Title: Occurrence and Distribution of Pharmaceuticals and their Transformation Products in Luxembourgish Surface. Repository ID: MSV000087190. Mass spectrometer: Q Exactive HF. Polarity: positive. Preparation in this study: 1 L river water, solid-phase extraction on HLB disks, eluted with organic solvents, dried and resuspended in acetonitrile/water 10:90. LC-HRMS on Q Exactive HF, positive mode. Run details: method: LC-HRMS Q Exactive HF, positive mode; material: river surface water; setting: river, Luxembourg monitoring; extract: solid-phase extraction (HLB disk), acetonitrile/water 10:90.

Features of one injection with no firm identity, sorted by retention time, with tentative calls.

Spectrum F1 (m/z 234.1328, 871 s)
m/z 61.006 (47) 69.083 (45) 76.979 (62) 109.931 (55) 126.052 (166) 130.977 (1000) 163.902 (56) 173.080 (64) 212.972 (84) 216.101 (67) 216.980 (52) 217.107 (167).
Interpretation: Ion formula probably C10H20NO5+. Another ion of the same compound would help confirm this.

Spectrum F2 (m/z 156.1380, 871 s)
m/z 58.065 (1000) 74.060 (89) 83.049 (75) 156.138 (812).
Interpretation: Likely Triacetonamine, CC1(C)CC(=O)CC(C)(C)N1 or a close isomer (C9H17NO, [M+H]+). Confidence 0.72.
Annotated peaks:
m/z 58.065 C3H8N+ loss of C6H10O
m/z 74.060 C3H8NO+ loss of C6H10
m/z 83.049 C5H7O+ loss of C4H11N
m/z 156.138 C9H18NO+ precursor
Ranked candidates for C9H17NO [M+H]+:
46% Triacetonamine, CC1(C)CC(=O)CC(C)(C)N1
54% not listed

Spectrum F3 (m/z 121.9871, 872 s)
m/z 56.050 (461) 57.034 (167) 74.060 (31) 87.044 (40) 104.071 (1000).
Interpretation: No formula scored well. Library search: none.

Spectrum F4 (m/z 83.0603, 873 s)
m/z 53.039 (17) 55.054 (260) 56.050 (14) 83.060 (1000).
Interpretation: Likely formula C4H6N2 ([M+H]+, ion C4H7N2+).

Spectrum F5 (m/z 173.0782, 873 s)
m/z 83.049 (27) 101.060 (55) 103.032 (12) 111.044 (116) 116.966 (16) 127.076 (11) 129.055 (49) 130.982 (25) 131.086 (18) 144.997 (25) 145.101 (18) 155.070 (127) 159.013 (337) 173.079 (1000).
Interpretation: No formula scored well. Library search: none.

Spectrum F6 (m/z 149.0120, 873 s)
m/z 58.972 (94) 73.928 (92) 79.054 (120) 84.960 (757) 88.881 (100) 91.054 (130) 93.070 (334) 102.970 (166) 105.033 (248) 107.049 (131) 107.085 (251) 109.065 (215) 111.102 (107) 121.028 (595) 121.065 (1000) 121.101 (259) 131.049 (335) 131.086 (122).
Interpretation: Losses from the precursor: C2H6O to 102.970. No formula scored well. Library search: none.

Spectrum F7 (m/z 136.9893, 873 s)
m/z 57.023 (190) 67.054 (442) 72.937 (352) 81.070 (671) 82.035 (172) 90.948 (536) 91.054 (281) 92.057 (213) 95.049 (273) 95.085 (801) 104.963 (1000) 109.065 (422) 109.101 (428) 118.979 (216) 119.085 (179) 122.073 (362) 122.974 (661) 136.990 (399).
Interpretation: Reads as iron adduct ion (FeC2H9O3+). Confidence 0.97.

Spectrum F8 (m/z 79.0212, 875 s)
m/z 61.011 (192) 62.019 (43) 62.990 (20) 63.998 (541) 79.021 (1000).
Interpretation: Best structure, with high confidence: Dimethyl sulfoxide, C[S+](C)[O-] (C2H6OS, [M+H]+). Confidence 0.90.
Annotated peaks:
m/z 61.011 C2H5S+ loss of H2O
m/z 79.021 C2H7OS+ precursor
Ranked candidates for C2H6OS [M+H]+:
90% Dimethyl sulfoxide, C[S+](C)[O-]
10% not listed

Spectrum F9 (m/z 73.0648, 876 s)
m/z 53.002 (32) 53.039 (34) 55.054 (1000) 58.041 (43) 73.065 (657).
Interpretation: Likely formula C4H8O ([M+H]+, ion C4H9O+). Confidence 0.95.
Annotated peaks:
m/z 55.054 C4H7+ loss of H2O
m/z 73.065 C4H9O+ precursor
Ranked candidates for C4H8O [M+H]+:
47% Butanone, CCC(C)=O
11% 2-methylpropanal, CC(C)C=O
42% not listed

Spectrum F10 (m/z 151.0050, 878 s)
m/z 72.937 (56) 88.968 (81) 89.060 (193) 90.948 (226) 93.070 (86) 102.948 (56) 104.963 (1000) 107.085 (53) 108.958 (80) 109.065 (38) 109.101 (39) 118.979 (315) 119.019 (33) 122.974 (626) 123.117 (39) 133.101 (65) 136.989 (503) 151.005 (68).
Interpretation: Reads as inorganic or metal-containing ion. Confidence 0.80.

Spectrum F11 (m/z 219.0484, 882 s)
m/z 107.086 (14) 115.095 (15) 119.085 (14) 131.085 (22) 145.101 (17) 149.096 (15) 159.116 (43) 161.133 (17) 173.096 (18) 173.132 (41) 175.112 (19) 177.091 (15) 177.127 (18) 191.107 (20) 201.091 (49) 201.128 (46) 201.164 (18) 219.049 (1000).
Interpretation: Ion formula probably C12H11O2S+. The call may need more than this one scan.

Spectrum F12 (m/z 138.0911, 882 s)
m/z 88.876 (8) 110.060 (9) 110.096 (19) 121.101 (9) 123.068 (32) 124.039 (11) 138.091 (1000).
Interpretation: Tentatively 2-Ethyl-3-hydroxy-6-methylpyridine, CCc1nc(C)ccc1O (C8H11NO, [M+H]+). Confidence 0.61.
Annotated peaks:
m/z 110.060 C6H8NO+ loss of C2H4
m/z 110.096 C7H12N+ loss of CO
m/z 138.091 C8H12NO+ precursor
Ranked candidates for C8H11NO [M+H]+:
61% 2-Ethyl-3-hydroxy-6-methylpyridine, CCc1nc(C)ccc1O
7% 5-methyl-2,3,6,7-tetrahydrofuro[2,3-b]pyridine, CC1=CC2=C(NC1)OCC2
6% 2,3,5-trimethyl-3H-pyridin-4-one, CC1=CN=C(C)C(C)C1=O
26% not listed

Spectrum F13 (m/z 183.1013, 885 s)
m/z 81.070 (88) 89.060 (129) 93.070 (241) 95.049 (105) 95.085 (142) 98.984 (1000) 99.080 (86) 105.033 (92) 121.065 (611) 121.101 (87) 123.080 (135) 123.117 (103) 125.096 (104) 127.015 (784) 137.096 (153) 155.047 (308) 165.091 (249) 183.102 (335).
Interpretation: Likely formula C10H14O3 ([M+H]+, ion C10H15O3+).

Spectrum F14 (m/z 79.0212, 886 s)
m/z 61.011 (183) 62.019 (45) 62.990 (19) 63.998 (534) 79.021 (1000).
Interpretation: Best structure, with high confidence: Dimethyl sulfoxide, C[S+](C)[O-] (C2H6OS, [M+H]+). Confidence 0.90.
Annotated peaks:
m/z 61.011 C2H5S+ loss of H2O
m/z 79.021 C2H7OS+ precursor
Ranked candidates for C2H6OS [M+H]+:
90% Dimethyl sulfoxide, C[S+](C)[O-]
10% not listed

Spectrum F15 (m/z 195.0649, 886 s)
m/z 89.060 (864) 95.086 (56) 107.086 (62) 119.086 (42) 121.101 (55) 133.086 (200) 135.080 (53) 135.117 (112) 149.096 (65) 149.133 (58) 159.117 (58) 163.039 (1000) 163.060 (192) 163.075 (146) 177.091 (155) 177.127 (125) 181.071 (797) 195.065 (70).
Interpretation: Likely formula C10H10O4 ([M+H]+, ion C10H11O4+).

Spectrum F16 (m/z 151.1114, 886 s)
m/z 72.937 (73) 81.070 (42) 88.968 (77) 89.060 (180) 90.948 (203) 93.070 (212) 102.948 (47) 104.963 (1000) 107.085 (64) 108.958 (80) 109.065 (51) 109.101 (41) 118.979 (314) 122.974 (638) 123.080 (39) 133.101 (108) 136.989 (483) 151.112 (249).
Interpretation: Ion formula probably C10H15O+. Much of the strong signal is not assigned to this ion.

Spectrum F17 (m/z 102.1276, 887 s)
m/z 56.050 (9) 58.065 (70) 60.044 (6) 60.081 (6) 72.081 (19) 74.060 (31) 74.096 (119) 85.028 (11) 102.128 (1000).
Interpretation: Likely Triethylamine, CCN(CC)CC (C6H15N, [M+H]+). Confidence 0.76.
Annotated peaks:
m/z 58.065 C3H8N+ loss of C3H8
m/z 60.081 C3H10N+ loss of C3H6
m/z 72.081 C4H10N+ loss of C2H6
m/z 74.096 C4H12N+ loss of C2H4
m/z 102.128 C6H16N+ precursor
Ranked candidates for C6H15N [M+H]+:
76% Triethylamine, CCN(CC)CC
24% not listed

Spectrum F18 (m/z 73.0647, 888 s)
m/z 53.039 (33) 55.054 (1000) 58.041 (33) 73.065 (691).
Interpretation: Likely formula C4H8O ([M+H]+, ion C4H9O+). Class: Organooxygen compounds. Confidence 0.95.
Annotated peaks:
m/z 55.054 C4H7+ loss of H2O
m/z 73.065 C4H9O+ precursor
Ranked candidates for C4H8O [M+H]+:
47% Butanone, CCC(C)=O
11% 2-methylpropanal, CC(C)C=O
42% not listed

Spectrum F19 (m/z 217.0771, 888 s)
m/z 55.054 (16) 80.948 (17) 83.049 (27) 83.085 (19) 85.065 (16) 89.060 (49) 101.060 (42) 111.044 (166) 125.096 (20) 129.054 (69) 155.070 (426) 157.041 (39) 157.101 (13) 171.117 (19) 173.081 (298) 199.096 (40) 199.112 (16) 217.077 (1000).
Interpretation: Ion formula probably C13H14OP+. A better scan would help confirm this.

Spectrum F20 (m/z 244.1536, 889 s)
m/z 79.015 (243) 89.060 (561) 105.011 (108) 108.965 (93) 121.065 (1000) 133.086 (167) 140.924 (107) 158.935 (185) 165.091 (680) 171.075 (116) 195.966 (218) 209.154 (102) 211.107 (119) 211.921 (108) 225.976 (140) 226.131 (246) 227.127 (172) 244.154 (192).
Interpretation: Tentatively 2-[2-(2-phenoxyethoxy)ethoxy]ethanol, OCCOCCOCCOc1ccccc1 (C12H18O4, [M+NH4]+). A better scan would help confirm this. Confidence 0.70.
Annotated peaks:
m/z 89.060 C4H9O2+
m/z 121.065 C8H9O+
m/z 133.086 C6H13O3+
m/z 165.091 C10H13O2+ loss of C2H9NO2
m/z 227.127 C12H19O4+ loss of NH3
m/z 244.154 C12H22NO4+ precursor
Ranked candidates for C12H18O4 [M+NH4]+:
70% 2-[2-(2-phenoxyethoxy)ethoxy]ethanol, OCCOCCOCCOc1ccccc1
30% not listed

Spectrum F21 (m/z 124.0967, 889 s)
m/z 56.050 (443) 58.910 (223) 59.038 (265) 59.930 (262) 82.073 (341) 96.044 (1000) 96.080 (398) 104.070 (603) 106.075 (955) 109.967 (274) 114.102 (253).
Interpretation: Ion formula probably C4H14NO3+. A better scan would help confirm this.

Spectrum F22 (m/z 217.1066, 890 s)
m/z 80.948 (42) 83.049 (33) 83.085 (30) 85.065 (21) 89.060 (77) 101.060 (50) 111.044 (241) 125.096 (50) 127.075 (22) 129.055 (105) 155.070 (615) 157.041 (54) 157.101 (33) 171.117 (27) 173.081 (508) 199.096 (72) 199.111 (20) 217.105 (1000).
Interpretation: Tentatively Lactone G (AA-DEG), O=C1CCCCC(=O)OCCOCCO1 or a related isomer (C10H16O5, [M+H]+). Confidence 0.60.
Annotated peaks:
m/z 83.049 C5H7O+
m/z 83.085 C6H11+
m/z 89.060 C4H9O2+
m/z 101.060 C5H9O2+
m/z 111.044 C6H7O2+
m/z 125.096 C8H13O+ loss of C2H4O4
m/z 129.055 C6H9O3+ loss of C4H8O2
m/z 155.070 C8H11O3+ loss of C2H6O2
m/z 173.081 C8H13O4+ loss of C2H4O
m/z 199.096 C10H15O4+ loss of H2O
m/z 217.105 C10H17O5+ precursor
Ranked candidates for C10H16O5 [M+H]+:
46% Lactone G (AA-DEG), O=C1CCCCC(=O)OCCOCCO1
54% not listed

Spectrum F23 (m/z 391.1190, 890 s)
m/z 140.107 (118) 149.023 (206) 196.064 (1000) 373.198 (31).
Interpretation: Possibly a dimer of the ion at 196.064. Formula candidates: C24H15N4O2+ (score 0.17, explains 75%). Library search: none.

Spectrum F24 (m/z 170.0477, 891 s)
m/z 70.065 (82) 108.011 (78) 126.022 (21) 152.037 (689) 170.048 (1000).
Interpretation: Tentatively 2-(2-hydroxyethylamino)ethanesulfonic acid, O=S(=O)(O)CCNCCO (C4H11NO4S, [M+H]+). Confidence 0.58.
Annotated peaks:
m/z 70.065 C4H8N+ loss of H4O4S
m/z 108.011 C2H6NO2S+ loss of C2H6O2
m/z 152.037 C4H10NO3S+ loss of H2O
m/z 170.048 C4H12NO4S+ precursor
Ranked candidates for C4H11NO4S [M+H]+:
58% 2-(2-hydroxyethylamino)ethanesulfonic acid, O=S(=O)(O)CCNCCO
42% not listed

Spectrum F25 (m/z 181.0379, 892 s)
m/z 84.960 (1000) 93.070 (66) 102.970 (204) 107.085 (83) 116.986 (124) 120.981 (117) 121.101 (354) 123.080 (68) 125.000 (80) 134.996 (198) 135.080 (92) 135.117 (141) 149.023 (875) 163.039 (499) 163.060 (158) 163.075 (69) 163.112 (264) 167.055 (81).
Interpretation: Reads as calcium adduct ion (CaC4H13O5+). Confidence 0.87.
